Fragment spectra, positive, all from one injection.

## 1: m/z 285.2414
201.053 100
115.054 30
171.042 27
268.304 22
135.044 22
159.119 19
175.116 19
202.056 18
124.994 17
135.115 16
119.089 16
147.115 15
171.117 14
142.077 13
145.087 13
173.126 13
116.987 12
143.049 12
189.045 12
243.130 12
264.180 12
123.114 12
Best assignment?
No formula scored well. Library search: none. It comes off at 7.7 min.

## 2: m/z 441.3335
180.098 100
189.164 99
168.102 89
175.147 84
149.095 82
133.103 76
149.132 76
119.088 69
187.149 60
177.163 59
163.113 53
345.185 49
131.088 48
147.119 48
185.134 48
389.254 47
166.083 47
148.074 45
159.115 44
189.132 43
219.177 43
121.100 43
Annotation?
Tentative composition C29H45O3+. This scan alone may not settle the call. It comes off at 7.8 min.

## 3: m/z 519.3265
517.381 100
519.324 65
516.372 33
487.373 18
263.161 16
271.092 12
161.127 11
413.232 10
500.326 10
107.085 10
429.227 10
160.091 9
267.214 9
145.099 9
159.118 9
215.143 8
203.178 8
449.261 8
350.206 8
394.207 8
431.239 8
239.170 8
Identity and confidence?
Low-mass fragments fit 107.085 C8H11+. No formula scored well. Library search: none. It comes off at 7.8 min.

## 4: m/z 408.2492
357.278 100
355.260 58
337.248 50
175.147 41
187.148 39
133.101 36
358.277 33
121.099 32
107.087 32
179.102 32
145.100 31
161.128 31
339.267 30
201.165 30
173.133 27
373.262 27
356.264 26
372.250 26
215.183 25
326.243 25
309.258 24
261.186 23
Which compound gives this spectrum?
Low-mass fragments fit 173.133 C13H17+, 161.128 C7H17N2O2+, 145.100 C11H13+, 133.101 C10H13+. No formula scored well. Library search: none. It comes off at 7.8 min.

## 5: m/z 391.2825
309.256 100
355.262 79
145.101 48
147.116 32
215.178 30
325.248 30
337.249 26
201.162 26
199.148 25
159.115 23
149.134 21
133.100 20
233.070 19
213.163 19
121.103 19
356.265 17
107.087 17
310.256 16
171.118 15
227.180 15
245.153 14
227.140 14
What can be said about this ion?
Composition C24H39O4+; not identified further. This scan alone may not settle the call. It comes off at 8.0 min.
Structure candidates for C24H38O4 [M+H]+, most likely first: 9% 12-Ketolithocholic acid, CC(CCC(=O)O)C1CCC2C3CCC4CC(O)CCC4(C)C3CC(=O)C12C; 6% Apocholic acid, CC(CCC(=O)O)C1CCC2=C3CCC4CC(O)CCC4(C)C3CC(O)C21C; 5% 12alpha-hydroxy-3-oxo-5beta-cholan-24-oate, CC(CCC(=O)O)C1CCC2C3CCC4CC(=O)CCC4(C)C3CC(O)C12C; 80% other
Assigned peaks: 145.101 = C11H13+; 147.116 = C11H15+; 199.148 = C15H19+ loss of C9H20O4; 213.163 = C16H21+ loss of C8H18O4; 227.180 = C17H23+ loss of C7H16O4; 245.153 = C16H21O2+ loss of C8H18O2; 309.256 = C23H33+ loss of CH6O4; 355.262 = C24H35O2+ loss of 2 H2O

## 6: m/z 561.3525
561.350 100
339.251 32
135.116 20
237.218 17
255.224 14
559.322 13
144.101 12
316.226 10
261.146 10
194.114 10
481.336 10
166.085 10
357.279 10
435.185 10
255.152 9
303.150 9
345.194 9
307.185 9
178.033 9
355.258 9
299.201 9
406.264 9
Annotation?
Low-mass fragments fit 135.116 C10H15+. No formula scored well. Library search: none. It comes off at 8.1 min.

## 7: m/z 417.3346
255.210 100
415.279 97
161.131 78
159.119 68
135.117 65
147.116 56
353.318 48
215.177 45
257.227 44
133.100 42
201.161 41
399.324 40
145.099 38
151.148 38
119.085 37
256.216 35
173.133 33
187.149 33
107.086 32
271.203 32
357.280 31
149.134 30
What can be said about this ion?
Composition C27H45O3+; not identified further. It comes off at 8.2 min.

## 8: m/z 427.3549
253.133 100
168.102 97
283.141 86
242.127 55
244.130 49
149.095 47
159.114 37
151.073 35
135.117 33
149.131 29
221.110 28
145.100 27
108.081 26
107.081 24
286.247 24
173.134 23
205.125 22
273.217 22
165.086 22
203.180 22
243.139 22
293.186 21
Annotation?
Tentative composition C29H47O2+. Some main peaks are unassigned, so the spectrum may be mixed. It comes off at 8.2 min.

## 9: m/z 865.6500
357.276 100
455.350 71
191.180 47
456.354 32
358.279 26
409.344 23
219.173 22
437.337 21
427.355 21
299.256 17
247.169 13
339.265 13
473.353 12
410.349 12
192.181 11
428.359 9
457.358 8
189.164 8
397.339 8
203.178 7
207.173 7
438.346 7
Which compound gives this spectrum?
No formula scored well. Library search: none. It comes off at 8.2 min.

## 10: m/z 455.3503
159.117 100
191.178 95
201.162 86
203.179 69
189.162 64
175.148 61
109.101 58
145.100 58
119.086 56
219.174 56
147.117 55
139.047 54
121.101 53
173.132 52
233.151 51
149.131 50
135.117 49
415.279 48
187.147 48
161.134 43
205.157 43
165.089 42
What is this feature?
Composition C30H47O3+; not identified further. It comes off at 8.2 min.

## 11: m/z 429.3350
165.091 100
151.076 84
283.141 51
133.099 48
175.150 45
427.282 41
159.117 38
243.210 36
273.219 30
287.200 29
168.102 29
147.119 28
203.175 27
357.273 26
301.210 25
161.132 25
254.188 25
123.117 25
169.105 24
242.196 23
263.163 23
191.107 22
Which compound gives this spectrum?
Composition C28H45O3+; not identified further. It comes off at 8.3 min.

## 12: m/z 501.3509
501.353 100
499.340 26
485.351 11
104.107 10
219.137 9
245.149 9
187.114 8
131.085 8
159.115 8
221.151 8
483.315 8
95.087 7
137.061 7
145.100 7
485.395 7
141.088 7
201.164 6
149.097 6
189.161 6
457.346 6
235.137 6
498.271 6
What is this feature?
Low-mass fragments fit 145.100 C11H13+, 131.085 C10H11+, 104.107 C5H14NO+. No formula scored well. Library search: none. It comes off at 8.3 min.

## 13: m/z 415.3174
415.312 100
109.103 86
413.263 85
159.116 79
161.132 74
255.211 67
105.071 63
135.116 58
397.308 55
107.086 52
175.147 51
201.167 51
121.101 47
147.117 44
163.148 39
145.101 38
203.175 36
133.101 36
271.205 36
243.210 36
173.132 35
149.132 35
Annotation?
Mass differences fit H2O to 397.308. Low-mass fragments fit 173.132 C13H17+, 163.148 C12H19+, 161.132 C12H17+, 159.116 C12H15+, 149.132 C11H17+, 147.117 C11H15+, 145.101 C11H13+, 133.101 C10H13+, 121.101 C9H13+. No formula scored well. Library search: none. It comes off at 8.3 min.

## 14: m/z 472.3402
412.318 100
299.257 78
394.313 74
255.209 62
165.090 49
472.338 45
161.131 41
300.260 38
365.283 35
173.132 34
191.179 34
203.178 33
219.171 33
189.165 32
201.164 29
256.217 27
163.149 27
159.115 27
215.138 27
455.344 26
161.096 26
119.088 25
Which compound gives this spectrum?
Tentative composition C29H46NO4+. It comes off at 8.4 min.

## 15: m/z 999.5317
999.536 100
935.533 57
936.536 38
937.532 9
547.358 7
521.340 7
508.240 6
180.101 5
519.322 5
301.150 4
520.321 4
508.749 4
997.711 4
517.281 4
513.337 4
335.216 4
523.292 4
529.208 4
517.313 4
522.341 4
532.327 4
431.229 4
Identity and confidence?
Tentative composition C51H76N8NaO9S+. This scan alone may not settle the call. It comes off at 8.5 min.
Structure candidates for C51H76N8O9S [M+Na]+, most likely first: 19% CCC(C)C1N=C(O)C(Cc2ccccc2)N=C(O)C(CC(C)C)N=C(O)C2CCCN2C(=O)C(Cc2ccccc2)N=C(O)C(C(C)C)N=C(O)C(CC(C)C)N=C(O)C(CC[S+](C)[O-])N=C1O; 6% Cyclolinopeptide E, CCC(C)C1NC(=O)C(Cc2ccccc2)NC(=O)C(C(C)CC)NC(=O)C2CCCN2C(=O)C(Cc2ccccc2)NC(=O)C(C(C)C)NC(=O)C(C(C)CC)NC(=O)C(CC[S+](C)[O-])NC1=O; 75% other
Assigned peaks: 937.532 = C50H74N8NaO6S+ loss of CH2O3; 999.536 = C51H76N8NaO9S+ precursor

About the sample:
Organism or sample type: Homo sapiens
Acquired on: maXis
Method: aqueous extract, maXis
Material: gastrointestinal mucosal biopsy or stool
Study: Human dataset
Accession: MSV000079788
